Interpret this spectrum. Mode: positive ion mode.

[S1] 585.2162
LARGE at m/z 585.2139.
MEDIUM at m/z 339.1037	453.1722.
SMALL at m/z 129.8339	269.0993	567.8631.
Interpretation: Ion formula probably C25H38NaO14+. (p = 0.57). Elutes at 3.8 min.
Peak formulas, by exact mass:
- 585.2139: C25H38NaO14+ (precursor)
- 453.1722: C20H30NaO10+
- 269.0993: C11H18NaO6+

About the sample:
Source given for the study: environmental samples
MS platform: Q Exactive
Extract: solid phase extraction (PPL), methanol
Material: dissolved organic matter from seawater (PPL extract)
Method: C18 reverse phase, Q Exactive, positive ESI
Data set: Lab ETNP 2017 and 2018
